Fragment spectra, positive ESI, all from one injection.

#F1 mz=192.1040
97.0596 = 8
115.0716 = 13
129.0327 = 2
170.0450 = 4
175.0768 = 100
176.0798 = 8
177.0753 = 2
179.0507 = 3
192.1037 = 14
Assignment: Ion formula probably C8H18NO2S+. This scan alone may not settle the call. (p = 0.67). It comes off at 2.2 min.
Fragment ions: 175.0768 C8H15O2S+ loss of NH3; 192.1037 C8H18NO2S+ (precursor)

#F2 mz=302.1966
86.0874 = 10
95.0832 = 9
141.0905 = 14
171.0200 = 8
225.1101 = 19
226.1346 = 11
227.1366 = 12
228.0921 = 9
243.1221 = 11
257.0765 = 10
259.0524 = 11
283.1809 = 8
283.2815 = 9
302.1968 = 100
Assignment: Ion formula probably C15H28NO5+. It comes off at 2.1 min.

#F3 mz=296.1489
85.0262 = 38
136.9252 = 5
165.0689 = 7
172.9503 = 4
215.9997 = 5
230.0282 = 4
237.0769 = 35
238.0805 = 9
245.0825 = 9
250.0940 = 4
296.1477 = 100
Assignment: Ion formula probably C15H22NO5+. This scan alone may not settle the call. It comes off at 1.8 min.

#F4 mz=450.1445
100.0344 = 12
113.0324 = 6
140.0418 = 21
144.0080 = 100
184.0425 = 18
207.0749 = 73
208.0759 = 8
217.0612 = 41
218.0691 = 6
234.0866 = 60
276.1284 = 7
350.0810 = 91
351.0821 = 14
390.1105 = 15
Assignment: Fragments with one fitting formula: 113.0324 C4H5N2O2+. Candidate ion formulas, none certain: C19H24N5O6S+ (score 0.09, explains 96%). It comes off at 2.3 min.

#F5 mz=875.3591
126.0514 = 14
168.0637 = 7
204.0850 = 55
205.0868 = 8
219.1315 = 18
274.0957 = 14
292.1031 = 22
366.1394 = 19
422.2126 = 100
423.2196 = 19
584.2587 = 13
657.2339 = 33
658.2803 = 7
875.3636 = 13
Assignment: Ion formula probably C34H59N4O22+. (p = 0.58). It comes off at 1.7 min.
Fragment ions: 168.0637 C8H10NO3+; 204.0850 C8H14NO5+; 219.1315 C9H19N2O4+; 274.0957 C17H12N3O+; 292.1031 C11H18NO8+; 875.3636 C34H59N4O22+ (precursor)

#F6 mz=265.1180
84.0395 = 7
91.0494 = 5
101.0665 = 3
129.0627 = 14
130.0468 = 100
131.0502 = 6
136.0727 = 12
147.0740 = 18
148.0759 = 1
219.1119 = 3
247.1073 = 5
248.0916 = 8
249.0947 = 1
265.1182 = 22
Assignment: The ion is C13H17N2O4+. Much of the strong signal is not assigned to this ion. It comes off at 2.2 min.

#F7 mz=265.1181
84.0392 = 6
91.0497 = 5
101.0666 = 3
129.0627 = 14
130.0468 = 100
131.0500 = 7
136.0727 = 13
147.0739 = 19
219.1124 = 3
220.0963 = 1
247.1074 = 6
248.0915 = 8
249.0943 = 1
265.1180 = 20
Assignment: The ion is C13H17N2O4+. Much of the strong signal is not assigned to this ion. It comes off at 2.2 min.

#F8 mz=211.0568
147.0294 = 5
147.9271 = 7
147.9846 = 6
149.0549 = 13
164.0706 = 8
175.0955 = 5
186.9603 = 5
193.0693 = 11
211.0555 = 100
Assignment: Ion formula probably C8H12NaO5+. Another ion of the same compound would help confirm this. It comes off at 1.6 min.

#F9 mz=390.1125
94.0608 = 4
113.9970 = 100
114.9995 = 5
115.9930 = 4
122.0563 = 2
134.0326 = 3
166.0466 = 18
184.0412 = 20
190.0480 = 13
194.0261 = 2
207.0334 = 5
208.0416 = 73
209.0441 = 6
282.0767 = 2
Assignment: The ion is C18H20N3O5S+. Likely class: Lactams. (p = 1.00). It comes off at 2.2 min.
Fragment ions: 166.0466 C3H8N3O5+; 184.0412 C8H10NO2S+; 190.0480 C10H8NO3+; 208.0416 C10H10NO2S+ loss of C8H10N2O3

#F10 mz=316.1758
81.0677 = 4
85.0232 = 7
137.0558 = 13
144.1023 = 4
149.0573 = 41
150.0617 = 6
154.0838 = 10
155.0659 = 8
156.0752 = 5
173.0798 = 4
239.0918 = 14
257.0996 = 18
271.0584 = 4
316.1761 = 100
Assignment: [M+NH4]+ of C15H22O6; best candidate, uncertain: 2-[2-[2-(2-hydroxyethoxy)ethoxy]ethoxy]ethyl benzoate, O=C(OCCOCCOCCOCCO)c1ccccc1. This scan alone may not settle the call. (p = 0.70). It comes off at 2.1 min.
Ranked candidates for C15H22O6 [M+NH4]+: 2-[2-[2-(2-hydroxyethoxy)ethoxy]ethoxy]ethyl benzoate, O=C(OCCOCCOCCOCCO)c1ccccc1: 70%; not listed: 30%
Fragment ions: 149.0573 C9H9O2+ loss of C6H17NO4; 173.0798 C8H13O4+ loss of C7H13NO2; 239.0918 C12H15O5+ loss of C3H11NO; 257.0996 C12H17O6+ loss of C3H9N; 316.1761 C15H26NO6+ (precursor)

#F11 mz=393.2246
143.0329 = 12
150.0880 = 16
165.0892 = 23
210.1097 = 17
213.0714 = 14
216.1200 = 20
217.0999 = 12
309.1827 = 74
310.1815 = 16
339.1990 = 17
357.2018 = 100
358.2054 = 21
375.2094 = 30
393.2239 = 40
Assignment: Ion formula probably C22H33O6+. This spectrum alone may not be enough to confirm it. (p = 0.56). It comes off at 2.1 min.
Ranked candidates: Forskolin, C=CC1(C)CC(=O)C2(O)C(C)(O1)C(OC(C)=O)C(O)C1C(C)(C)CCC(O)C12C as [M+H-H2O]+: 7%; C=CC1(C)CC(=O)C2(O)C(C)(O1)C(OC(C)=O)C=C1C(C)(C)CCC(O)C12C as [M+H]+: 4%; C=CC1(C)CC(=O)C23C(C)(O1)C(OC(C)=O)C2(O)C1C(C)(C)CCC(O)C13C as [M+H]+: 3%; not listed: 86%
Fragment ions: 143.0329 C6H7O4+; 165.0892 C10H13O2+; 309.1827 C21H25O2+ loss of CH8O4; 357.2018 C22H29O4+ loss of 2 H2O; 393.2239 C22H33O6+ (precursor)

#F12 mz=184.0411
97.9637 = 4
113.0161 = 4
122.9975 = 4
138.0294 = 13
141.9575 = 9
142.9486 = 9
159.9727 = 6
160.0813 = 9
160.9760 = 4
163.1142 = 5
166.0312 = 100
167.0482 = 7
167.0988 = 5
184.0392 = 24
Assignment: Losses from the precursor: H2O to 166.0312. Candidate ion formulas, none certain: C8H10NO2S+ (score 0.28, explains 23%). It comes off at 2.2 min.

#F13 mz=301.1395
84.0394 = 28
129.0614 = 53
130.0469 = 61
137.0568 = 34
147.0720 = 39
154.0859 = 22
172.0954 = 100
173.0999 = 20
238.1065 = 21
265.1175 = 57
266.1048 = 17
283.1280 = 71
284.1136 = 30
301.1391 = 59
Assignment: Losses from the precursor: NH3 to 284.1136, H2O to 283.1280, 2 H2O to 265.1175, C5H7NO3 to 172.0954. It comes off at 1.8 min.

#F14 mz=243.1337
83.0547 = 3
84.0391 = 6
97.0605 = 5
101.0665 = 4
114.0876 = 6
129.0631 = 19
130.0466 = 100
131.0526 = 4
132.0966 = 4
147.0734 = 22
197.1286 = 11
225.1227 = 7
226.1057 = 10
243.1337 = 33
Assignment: Likely formula C11H18N2O4 ([M+H]+, ion C11H19N2O4+). Much of the strong signal is not assigned to this ion. It comes off at 2.3 min.

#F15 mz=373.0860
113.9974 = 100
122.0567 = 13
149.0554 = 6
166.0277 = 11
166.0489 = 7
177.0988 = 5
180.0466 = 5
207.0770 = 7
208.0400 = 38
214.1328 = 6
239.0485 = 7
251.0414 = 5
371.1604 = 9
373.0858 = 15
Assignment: The ion is C18H17N2O5S+. Another ion of the same compound would help confirm this. It comes off at 2.2 min.

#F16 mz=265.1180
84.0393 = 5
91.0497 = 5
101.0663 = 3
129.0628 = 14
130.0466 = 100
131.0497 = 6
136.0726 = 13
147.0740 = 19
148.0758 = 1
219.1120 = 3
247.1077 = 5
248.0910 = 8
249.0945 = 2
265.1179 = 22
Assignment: The ion is C13H17N2O4+. This scan alone may not settle the call. Much of the strong signal is not assigned to this ion. It comes off at 2.2 min.

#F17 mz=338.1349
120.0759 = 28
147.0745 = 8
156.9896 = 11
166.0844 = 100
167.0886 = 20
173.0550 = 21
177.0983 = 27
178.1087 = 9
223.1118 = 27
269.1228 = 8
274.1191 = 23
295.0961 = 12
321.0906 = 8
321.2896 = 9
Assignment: Likely formula C15H19N3O6 ([M+H]+, ion C15H20N3O6+). (p = 0.80). It comes off at 1.9 min.
Ranked candidates for C15H19N3O6 [M+H]+: Asp-Gly-Phe, NC(CC(=O)O)C(=O)NCC(=O)NC(Cc1ccccc1)C(=O)O: 39%; Gly-Asp-Phe, NCC(=O)NC(CC(=O)O)C(=O)NC(Cc1ccccc1)C(=O)O: 4%; NC(C(=O)CO)C(=O)NCC(=O)NC(Cc1ccccc1)C(=O)O (in silico): 3%; not listed: 54%
Fragment ions: 120.0759 C3H10N3O2+; 147.0745 C5H11N2O3+ loss of C10H9NO3; 166.0844 C9H12NO2+ loss of C6H8N2O4; 173.0550 C6H9N2O4+ loss of C9H11NO2; 274.1191 C14H16N3O3+ loss of CH2O2 + H2O

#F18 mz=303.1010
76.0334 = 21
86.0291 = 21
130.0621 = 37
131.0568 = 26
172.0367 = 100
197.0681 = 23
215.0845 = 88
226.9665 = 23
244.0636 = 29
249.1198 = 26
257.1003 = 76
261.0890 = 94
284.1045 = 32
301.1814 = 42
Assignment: Likely formula C12H18N2O5S ([M+H]+, ion C12H19N2O5S+). This scan alone may not settle the call. (p = 0.77). It comes off at 2.3 min.
Fragment ions: 215.0845 C9H15N2O2S+ loss of C3H4O3; 244.0636 C10H14NO4S+ loss of C2H5NO; 261.0890 C10H17N2O4S+ loss of C2H2O

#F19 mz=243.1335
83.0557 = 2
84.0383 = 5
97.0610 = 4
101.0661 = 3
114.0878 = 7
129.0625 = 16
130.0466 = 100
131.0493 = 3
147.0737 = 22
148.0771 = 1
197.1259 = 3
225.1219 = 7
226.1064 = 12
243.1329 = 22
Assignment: The ion is C11H19N2O4+. Much of the strong signal is not assigned to this ion. It comes off at 2.3 min.

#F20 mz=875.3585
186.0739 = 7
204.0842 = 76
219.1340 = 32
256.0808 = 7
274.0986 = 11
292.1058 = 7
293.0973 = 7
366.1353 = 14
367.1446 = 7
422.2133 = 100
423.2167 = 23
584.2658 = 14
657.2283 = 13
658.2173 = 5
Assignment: Ion formula probably C34H59N4O22+. (p = 0.58). It comes off at 1.8 min.
Fragment ions: 219.1340 C9H19N2O4+; 256.0808 C11H14NO6+; 292.1058 C17H14N3O2+

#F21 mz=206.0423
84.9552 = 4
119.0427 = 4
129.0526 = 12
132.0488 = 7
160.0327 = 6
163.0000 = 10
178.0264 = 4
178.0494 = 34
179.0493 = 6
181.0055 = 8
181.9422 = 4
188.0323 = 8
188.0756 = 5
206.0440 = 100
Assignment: The ion is C10H8NO4+. This scan alone may not settle the call. It comes off at 1.7 min.

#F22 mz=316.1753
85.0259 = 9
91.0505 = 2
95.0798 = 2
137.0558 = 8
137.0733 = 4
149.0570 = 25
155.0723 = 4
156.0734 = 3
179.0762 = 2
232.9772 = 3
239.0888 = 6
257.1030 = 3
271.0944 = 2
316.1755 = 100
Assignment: Ion formula probably C15H26NO6+. This scan alone may not settle the call. It comes off at 2.1 min.

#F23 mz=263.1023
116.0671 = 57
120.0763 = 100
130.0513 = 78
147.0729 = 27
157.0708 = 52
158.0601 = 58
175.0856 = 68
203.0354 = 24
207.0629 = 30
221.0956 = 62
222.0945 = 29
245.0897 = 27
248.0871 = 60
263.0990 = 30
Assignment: Likely formula C13H14N2O4 ([M+H]+, ion C13H15N2O4+). Much of the strong signal is not assigned to this ion. It comes off at 2.3 min.

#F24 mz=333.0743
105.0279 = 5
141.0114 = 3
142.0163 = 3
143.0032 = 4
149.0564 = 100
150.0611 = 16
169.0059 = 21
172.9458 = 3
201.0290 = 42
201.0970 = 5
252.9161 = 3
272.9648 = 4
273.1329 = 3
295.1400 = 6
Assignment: Losses from the precursor: C5H8O4 to 201.0290. Candidate ion formulas, none certain: C12H17N2O7S+ (score 0.12, explains 66%). It comes off at 1.8 min.

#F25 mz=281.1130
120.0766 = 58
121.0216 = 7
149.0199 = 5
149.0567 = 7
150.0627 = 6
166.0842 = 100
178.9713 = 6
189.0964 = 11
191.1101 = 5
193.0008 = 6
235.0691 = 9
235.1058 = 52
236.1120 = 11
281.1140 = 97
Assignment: Likely Asp-Phe, NC(CC(=O)O)C(=O)NC(Cc1ccccc1)C(=O)O or a close isomer (C13H16N2O5, [M+H]+). (p = 0.81). It comes off at 1.6 min.
Ranked candidates for C13H16N2O5 [M+H]+: beta-aspartyl-phenylalanine, NC(CC(=O)NC(Cc1ccccc1)C(=O)O)C(=O)O: 30%; Asp-Phe, NC(CC(=O)O)C(=O)NC(Cc1ccccc1)C(=O)O: 15%; not listed: 55%
Fragment ions: 149.0199 C3H5N2O5+ loss of C10H12; 149.0567 C4H9N2O4+ loss of C9H8O; 166.0842 C9H12NO2+ loss of C4H5NO3; 235.0691 C11H11N2O4+ loss of C2H6O; 235.1058 C12H15N2O3+ loss of CH2O2; 281.1140 C13H17N2O5+ (precursor)

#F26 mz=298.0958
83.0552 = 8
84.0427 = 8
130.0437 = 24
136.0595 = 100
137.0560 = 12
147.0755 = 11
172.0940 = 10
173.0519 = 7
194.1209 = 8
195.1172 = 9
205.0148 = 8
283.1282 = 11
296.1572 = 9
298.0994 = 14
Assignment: [M+H]+ of C11H15N5O3S; best candidate, uncertain: 5'-methylthioadenosine, CSCC1OC(n2cnc3c(N)ncnc32)C(O)C1O. This scan alone may not settle the call. (p = 0.52). It comes off at 1.9 min.
Ranked candidates for C11H15N5O3S [M+H]+: 5'-methylthioadenosine, CSCC1OC(n2cnc3c(N)ncnc32)C(O)C1O: 52%; CSC1C(O)C(CO)OC1n1cnc2c(N)ncnc21: 4%; CC1(n2cnc3c(N)ncnc32)OC(CO)C(O)C1S: 3%; not listed: 41%
Fragment ions: 130.0437 C4H8N3S+ loss of C7H8N2O3; 136.0595 C5H6N5+ loss of C6H10O3S; 147.0755 C5H11N2O3+ loss of C6H5N3S; 205.0148 C8H5N4OS+ loss of C3H11NO2

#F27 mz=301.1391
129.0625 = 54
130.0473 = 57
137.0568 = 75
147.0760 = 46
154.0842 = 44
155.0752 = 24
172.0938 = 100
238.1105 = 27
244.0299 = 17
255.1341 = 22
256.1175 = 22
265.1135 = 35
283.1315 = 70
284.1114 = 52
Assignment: Losses from the precursor: NH3 to 284.1114, CH3NO to 256.1175, CH2O2 to 255.1341, C5H7NO3 to 172.0938. It comes off at 1.9 min.

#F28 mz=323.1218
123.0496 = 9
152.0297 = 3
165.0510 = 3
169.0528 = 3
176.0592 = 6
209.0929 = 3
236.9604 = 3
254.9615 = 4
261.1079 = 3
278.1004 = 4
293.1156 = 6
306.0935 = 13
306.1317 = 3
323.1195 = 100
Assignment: Losses from the precursor: NH3 to 306.0935, CH3NO to 278.1004. It comes off at 1.8 min.

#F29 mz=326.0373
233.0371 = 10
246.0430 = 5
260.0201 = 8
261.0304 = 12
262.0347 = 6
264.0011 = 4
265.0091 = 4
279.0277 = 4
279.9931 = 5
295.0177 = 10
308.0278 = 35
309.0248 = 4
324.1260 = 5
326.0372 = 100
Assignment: Likely Urothion, CSc1c(C(O)CO)sc2nc3nc(N)[nH]c(=O)c3nc12 (C11H11N5O3S2, [M+H]+). (p = 0.74). It comes off at 2.1 min.
Ranked candidates for C11H11N5O3S2 [M+H]+: Urothion, CSc1c(C(O)CO)sc2nc3nc(N)[nH]c(=O)c3nc12: 74%; not listed: 26%
Fragment ions: 246.0430 C10H8N5OS+ loss of CH4O2S; 260.0201 C10H6N5O2S+ loss of CH6OS; 264.0011 C9H6N5OS2+ from *c1sc2nc3nc(N)[nH]c(=O)c3nc2c1SC; 279.9931 C9H6N5O2S2+ loss of C2H6O; 308.0278 C11H10N5O2S2+ loss of H2O; 326.0372 C11H12N5O3S2+ (precursor)

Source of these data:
Organism: Homo sapiens
Acquired on: maXis
This injection: material: urine; clinical group: healthy
Study: DrugMetabolism
